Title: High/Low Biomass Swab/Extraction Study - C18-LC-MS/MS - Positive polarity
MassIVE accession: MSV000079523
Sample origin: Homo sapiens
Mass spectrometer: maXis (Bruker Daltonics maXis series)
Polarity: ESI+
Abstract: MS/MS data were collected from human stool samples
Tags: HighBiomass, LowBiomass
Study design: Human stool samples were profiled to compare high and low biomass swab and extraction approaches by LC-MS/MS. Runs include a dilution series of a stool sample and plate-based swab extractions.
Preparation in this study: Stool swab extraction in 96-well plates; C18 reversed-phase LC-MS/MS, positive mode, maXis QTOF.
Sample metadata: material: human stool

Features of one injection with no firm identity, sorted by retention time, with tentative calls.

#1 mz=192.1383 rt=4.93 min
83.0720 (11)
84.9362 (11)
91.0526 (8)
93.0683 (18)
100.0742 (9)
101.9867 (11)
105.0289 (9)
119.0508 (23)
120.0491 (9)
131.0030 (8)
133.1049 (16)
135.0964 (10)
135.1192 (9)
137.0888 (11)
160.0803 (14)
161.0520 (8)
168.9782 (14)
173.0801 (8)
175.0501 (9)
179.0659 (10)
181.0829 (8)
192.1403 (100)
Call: Fragment formulas: 119.0508 C8H7O+, 100.0742 C5H10NO+. C12H18NO+; most likely C12H17NO as [M+H]+. No structure assigned.

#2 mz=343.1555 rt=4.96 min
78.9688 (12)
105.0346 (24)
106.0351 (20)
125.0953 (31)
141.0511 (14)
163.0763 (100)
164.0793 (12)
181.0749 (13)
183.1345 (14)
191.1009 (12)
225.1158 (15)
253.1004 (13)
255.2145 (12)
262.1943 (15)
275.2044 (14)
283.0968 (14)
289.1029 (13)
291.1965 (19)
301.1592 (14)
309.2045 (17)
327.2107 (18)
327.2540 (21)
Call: Peaks explained: 163.0763 C10H11O2+, 125.0953 C8H13O+, 105.0346 C7H5O+. Best ion formula, uncertain: C20H23O5+. Some main peaks are unassigned, so the spectrum may be mixed.

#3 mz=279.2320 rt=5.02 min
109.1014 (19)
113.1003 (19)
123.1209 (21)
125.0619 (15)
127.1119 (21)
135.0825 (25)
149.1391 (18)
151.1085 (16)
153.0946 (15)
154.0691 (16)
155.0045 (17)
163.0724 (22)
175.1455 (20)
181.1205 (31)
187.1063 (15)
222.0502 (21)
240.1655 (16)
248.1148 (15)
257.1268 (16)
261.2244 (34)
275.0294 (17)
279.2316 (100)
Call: Best ion formula, uncertain: C18H31O2+. Some main peaks are unassigned, so the spectrum may be mixed.

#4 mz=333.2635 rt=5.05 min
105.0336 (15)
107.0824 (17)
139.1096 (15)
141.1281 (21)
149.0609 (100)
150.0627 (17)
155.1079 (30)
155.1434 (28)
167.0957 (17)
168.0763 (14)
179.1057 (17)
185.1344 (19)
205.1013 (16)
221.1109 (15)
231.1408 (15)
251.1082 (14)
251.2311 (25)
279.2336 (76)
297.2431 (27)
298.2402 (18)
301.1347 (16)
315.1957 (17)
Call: Mass differences fit 2 H2O to 297.2431, 3 H2O to 279.2336. Best ion formula, uncertain: C18H37O5+. This scan alone may not settle the call. Some main peaks are unassigned, so the spectrum may be mixed.

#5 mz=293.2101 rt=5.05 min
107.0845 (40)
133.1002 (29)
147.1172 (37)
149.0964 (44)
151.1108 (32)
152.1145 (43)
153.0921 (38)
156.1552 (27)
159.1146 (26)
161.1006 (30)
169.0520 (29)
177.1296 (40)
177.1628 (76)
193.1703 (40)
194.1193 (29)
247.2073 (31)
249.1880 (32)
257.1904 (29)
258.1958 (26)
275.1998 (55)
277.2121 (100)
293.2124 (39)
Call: Mass differences fit H2O to 275.1998, 2 H2O to 257.1904. The ion is C18H29O3+. This scan alone may not settle the call. Some main peaks are unassigned, so the spectrum may be mixed.

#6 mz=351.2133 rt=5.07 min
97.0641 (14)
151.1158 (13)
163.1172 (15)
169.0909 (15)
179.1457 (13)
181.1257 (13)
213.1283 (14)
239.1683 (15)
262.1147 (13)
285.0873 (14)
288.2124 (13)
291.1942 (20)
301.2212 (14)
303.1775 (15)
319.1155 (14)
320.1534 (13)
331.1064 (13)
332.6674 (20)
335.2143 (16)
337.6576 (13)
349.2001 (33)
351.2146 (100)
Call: Best ion formula, uncertain: C18H32NaO5+. This ion alone may not settle the call. Some main peaks are unassigned, so the spectrum may be mixed.

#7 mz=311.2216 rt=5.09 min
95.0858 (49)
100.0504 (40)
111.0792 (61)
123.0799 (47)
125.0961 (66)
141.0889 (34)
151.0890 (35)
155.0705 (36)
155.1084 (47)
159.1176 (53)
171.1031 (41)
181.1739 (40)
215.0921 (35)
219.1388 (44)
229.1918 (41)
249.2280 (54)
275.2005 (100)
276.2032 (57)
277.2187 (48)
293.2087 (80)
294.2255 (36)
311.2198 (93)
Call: Mass differences fit H2O to 293.2087, 2 H2O to 275.2005. Assigned ions: 293.2087 C18H29O3+, 275.2005 C18H27O2+, 159.1176 C12H15+, 125.0961 C8H13O+, 111.0792 C7H11O+, 95.0858 C7H11+. Best ion formula, uncertain: C18H31O4+. Some main peaks are unassigned, so the spectrum may be mixed.

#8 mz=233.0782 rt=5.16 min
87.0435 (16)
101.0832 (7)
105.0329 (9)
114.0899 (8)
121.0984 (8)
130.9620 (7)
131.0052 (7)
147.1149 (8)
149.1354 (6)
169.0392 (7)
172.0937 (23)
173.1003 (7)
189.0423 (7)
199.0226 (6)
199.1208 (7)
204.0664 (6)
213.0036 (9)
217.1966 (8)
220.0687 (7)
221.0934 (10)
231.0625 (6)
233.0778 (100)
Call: Best ion formula, uncertain: C11H14NaO4+. This ion alone may not settle the call.

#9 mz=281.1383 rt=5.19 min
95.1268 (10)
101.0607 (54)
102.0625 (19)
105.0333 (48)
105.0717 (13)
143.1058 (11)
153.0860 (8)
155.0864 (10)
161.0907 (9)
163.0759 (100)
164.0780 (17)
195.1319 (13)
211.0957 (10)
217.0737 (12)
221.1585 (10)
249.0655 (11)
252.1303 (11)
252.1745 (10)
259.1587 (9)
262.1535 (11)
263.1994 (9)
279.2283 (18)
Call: Fragments: 163.0759 C10H11O2+, 101.0607 C5H9O2+. C15H21O5+; most likely C15H20O5 as [M+H]+. No structure assigned. (p = 0.84).
Structure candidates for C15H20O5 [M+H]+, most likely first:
- CC(=O)OC(C)COCC(C)OC(=O)c1ccccc1 (in silico), p=0.11
- something else, p=0.89

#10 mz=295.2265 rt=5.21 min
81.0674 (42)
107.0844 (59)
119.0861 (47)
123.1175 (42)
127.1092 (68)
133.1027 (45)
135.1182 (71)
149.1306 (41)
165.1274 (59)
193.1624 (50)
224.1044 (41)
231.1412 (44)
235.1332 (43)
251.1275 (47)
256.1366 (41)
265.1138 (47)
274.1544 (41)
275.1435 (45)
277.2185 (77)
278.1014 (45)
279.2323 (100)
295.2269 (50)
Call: Fragment formulas: 277.2185 C18H29O2+, 135.1182 C10H15+. The ion is C18H31O3+. Some main peaks are unassigned, so the spectrum may be mixed.

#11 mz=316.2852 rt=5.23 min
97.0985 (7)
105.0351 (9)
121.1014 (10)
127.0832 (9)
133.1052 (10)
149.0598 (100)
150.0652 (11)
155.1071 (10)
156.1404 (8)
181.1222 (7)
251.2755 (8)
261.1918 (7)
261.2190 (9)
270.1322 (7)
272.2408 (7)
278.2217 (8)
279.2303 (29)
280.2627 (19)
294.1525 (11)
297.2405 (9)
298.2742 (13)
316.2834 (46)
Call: Mass differences fit H2O to 298.2742, 2 H2O to 280.2627. Assigned ions: 298.2742 C18H36NO2+, 280.2627 C18H34NO+, 155.1071 C9H15O2+. Best ion formula, uncertain: C18H38NO3+.

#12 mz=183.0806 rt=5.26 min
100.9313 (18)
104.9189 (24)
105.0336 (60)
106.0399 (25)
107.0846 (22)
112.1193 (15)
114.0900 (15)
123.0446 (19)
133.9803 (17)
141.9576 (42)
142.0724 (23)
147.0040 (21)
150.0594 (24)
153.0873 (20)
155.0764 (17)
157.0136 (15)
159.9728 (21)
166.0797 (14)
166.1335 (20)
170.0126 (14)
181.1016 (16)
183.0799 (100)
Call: Mass differences fit C6H6 to 105.0336. Best ion formula, uncertain: C13H11O+. Some main peaks are unassigned, so the spectrum may be mixed.

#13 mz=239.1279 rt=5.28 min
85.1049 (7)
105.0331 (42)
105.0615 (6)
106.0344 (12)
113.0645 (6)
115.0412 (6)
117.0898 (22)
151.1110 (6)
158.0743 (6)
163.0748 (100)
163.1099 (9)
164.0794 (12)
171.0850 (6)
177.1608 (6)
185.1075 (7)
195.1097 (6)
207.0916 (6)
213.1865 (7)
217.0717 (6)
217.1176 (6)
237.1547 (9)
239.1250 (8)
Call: C13H19O4+; most likely C13H18O4 as [M+H]+. No structure assigned. Likely class: Benzene and substituted derivatives. (p = 0.84).
Structure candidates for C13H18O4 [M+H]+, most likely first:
- 1-(2-hydroxypropoxy)propan-2-yl benzoate, CC(O)COCC(C)OC(=O)c1ccccc1, p=0.37
- 1-(1-hydroxypropan-2-yloxy)propan-2-yl benzoate, CC(CO)OCC(C)OC(=O)c1ccccc1, p=0.10
- something else, p=0.53

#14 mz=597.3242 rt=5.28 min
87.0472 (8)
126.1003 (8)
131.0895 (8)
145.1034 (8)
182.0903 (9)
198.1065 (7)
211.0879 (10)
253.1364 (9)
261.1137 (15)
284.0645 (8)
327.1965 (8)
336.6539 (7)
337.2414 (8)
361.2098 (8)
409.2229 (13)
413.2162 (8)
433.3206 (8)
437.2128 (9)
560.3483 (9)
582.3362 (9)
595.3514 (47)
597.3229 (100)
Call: Best ion formula, uncertain: C29H50NaO11+. This ion alone may not settle the call.

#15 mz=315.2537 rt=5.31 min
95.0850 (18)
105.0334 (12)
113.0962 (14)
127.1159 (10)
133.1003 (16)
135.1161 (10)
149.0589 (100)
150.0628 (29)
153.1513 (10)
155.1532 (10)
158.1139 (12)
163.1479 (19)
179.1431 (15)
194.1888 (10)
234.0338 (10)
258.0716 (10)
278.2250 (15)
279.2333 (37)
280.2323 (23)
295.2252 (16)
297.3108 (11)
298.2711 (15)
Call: Mass differences fit 2 H2O to 279.2333. Fragment formulas: 279.2333 C18H31O2+, 163.1479 C12H19+, 133.1003 C10H13+, 113.0962 C7H13O+, 105.0334 C7H5O+, 95.0850 C7H11+. C18H35O4+; most likely C18H34O4 as [M+H]+. No structure assigned.

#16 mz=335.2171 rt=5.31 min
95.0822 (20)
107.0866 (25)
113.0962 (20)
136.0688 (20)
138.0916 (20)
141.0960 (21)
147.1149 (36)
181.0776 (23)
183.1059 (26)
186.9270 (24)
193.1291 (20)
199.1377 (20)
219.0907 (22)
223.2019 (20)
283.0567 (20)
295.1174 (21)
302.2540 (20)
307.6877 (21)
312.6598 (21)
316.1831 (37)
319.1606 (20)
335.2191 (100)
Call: Best ion formula, uncertain: C18H32NaO4+. This ion alone may not settle the call. Some main peaks are unassigned, so the spectrum may be mixed.

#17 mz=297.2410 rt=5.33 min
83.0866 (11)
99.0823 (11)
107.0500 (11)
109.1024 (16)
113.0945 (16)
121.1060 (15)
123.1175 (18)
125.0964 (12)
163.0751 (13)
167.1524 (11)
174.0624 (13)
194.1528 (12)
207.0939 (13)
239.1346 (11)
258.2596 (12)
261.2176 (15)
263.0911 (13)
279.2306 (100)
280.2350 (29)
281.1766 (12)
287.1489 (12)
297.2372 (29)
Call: Mass differences fit H2O to 279.2306. Best ion formula, uncertain: C18H33O3+. This scan alone may not settle the call.

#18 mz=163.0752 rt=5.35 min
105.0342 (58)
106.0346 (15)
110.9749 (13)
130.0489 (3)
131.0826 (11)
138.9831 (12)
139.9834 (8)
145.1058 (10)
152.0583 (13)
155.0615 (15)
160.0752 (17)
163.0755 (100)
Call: Best ion formula, uncertain: C10H11O2+. Possibly formed in the source.

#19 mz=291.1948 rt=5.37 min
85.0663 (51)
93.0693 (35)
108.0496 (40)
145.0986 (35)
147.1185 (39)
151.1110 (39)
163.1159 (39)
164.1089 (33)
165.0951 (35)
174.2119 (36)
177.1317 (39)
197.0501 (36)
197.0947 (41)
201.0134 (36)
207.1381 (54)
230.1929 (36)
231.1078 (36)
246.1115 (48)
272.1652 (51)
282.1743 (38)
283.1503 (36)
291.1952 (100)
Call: Best ion formula, uncertain: C18H27O3+. This scan alone may not settle the call. Some main peaks are unassigned, so the spectrum may be mixed.

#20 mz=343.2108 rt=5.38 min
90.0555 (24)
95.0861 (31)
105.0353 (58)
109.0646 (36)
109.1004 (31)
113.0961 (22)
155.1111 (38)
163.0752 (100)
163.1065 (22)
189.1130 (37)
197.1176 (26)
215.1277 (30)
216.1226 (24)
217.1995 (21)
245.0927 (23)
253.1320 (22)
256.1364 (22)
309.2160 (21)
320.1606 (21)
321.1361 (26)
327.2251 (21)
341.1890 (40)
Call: Small ions: 163.1065 C6H15N2O3+, 95.0861 C7H11+, 90.0555 C3H8NO2+. No formula scored well. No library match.

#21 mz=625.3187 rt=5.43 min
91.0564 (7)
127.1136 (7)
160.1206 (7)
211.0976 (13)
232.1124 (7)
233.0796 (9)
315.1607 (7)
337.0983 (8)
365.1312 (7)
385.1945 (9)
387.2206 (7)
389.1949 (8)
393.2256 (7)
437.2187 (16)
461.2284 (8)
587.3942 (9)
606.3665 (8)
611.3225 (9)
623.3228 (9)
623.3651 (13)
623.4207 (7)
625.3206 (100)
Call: Best ion formula, uncertain: C30H50NaO12+. This ion alone may not settle the call.

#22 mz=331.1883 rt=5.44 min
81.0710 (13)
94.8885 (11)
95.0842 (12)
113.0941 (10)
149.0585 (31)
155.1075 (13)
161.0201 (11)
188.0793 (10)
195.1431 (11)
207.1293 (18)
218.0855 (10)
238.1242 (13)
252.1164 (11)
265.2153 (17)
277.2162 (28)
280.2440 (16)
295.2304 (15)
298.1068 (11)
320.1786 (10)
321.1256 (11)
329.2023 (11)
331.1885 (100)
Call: Best ion formula, uncertain: C18H28NaO4+. This ion alone may not settle the call. Some main peaks are unassigned, so the spectrum may be mixed.
